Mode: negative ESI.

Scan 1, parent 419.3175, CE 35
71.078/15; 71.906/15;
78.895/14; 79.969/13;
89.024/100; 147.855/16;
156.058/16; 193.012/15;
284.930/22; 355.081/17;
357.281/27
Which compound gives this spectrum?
Tentative formulas, best first: C26H43O4-, score 0.21. RT = 0.1 min

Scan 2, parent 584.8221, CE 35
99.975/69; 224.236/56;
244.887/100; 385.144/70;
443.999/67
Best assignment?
Likely inorganic or metal-containing ion. A better scan would help confirm this. Estimated probability 0.78. RT = 1.1 min

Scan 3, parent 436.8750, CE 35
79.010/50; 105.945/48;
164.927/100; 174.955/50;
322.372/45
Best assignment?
Likely inorganic or metal-containing ion. Estimated probability 0.65. RT = 1.2 min

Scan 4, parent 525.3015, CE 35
72.024/4; 93.125/5;
93.962/4; 112.985/66 = C2H2NaO4-;
281.196/8 = C13H29O6-; 283.176/8 = C12H27O7-;
479.223/17; 479.261/11 = C24H40NaO8-;
498.833/5; 525.302/100 = C26H46NaO9- precursor
What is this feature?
[M+Na-2H]- of C26H48O9; a weak lead is Rha-C10-C10, CCCCCCCC(CC(=O)O)OC(=O)CC(CCCCCCC)OC1OC(C)C(O)C(O)C1O or something close to it. Another ion of the same compound would help confirm this. Estimated probability 0.62. The spectrum may be mixed. RT = 1.6 min

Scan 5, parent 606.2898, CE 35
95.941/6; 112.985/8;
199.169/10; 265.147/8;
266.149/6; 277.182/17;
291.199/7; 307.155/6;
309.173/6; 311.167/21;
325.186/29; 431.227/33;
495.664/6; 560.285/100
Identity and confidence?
Neutral losses: CH2O2 to 560.285. RT = 1.8 min

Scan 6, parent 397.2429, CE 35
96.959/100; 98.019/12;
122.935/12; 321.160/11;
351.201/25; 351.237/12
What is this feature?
Tentative formulas, best first: C22H37O4S-, score 0.31. The spectrum may be mixed. RT = 1.9 min

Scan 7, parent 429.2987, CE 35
109.065/38 = C7H9O-; 122.920/5;
261.225/5; 275.237/27 = C19H31O-;
281.085/5; 293.178/5;
357.279/6 = C24H37O2-; 369.279/7 = C25H37O2-;
383.210/45; 385.309/48 = C26H41O2-;
392.971/5; 403.318/11;
429.299/100 = C27H41O4- precursor
What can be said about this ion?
Ion formula probably C27H41O4-. Estimated probability 0.53. RT = 2.0 min

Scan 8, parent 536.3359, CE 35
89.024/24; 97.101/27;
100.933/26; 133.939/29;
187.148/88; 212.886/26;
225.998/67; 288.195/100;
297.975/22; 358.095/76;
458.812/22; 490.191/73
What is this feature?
No confident match or formula. RT = 2.2 min

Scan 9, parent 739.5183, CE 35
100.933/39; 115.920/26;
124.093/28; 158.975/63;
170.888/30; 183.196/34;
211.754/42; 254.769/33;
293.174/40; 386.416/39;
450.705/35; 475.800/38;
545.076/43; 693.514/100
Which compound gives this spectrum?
The ion is C39H71N4O9-. A better scan would help confirm this. Much of the strong signal is not assigned to this ion. RT = 2.2 min

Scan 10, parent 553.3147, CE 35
86.874/3; 86.916/3;
87.044/4; 100.933/4;
178.958/3; 286.736/4;
417.278/27 = C29H37O2-; 449.304/100 = C30H41O3-;
483.254/4; 493.294/85 = C31H41O5-;
493.333/6; 526.615/3;
553.315/15 = C33H45O7- precursor
Annotation?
Ion formula probably C33H45O7-. Estimated probability 0.81. RT = 2.3 min

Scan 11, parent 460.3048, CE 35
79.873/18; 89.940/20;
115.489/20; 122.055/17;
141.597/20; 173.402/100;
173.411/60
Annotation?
Ion formula probably C25H43NNaO5-. Another ion of the same compound would help confirm this. Much of the strong signal is not assigned to this ion. RT = 2.3 min

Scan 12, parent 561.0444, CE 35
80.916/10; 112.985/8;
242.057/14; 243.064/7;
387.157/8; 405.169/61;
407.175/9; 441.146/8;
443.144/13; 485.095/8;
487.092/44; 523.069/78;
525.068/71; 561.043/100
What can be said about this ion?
Neutral losses: HCl to 525.068. RT = 2.3 min

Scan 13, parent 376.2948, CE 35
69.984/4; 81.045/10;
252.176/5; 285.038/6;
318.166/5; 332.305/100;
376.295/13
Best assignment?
Neutral losses: CO2 to 332.305. Tentative formulas, best first: C22H38N3O2-, score 0.49. RT = 2.4 min

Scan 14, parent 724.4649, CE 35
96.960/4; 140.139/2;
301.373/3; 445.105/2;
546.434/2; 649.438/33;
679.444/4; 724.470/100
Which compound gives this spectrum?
Neutral losses: CH3NO to 679.444. Tentative formulas, best first: C36H72NO9P2-, score 0.33. RT = 2.4 min

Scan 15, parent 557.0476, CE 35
76.893/3; 78.918/4;
194.865/3; 216.943/4;
242.057/6; 243.064/3;
285.016/3; 299.257/4;
387.159/3; 405.168/36;
441.145/18; 485.095/42;
521.071/100 = C25H27BrClO5-; 557.047/56 = C25H28BrCl2O5- precursor
Identity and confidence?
C25H28BrCl2O5-; most likely C25H29BrCl2O5 as [M-H]-. No structure assigned. Estimated probability 0.72. RT = 2.4 min.
Ranked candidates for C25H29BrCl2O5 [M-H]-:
- Napyradiomycin B3, C=C1CCC(Br)C(C)(C)C1CC12OC(C)(C)C(Cl)CC1(Cl)C(=O)c1c(O)cc(O)cc1C2=O 0.34
- other 0.66

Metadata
Source: Homo sapiens
Instrument: Obitrap ID-X Tribrid
Decomposition stage: Skeletonised
Clinical group: deceased body donor
Material: tibial bone
Time: 834 days post-mortem
Method: HILIC, negative ESI, metabolomics
Study: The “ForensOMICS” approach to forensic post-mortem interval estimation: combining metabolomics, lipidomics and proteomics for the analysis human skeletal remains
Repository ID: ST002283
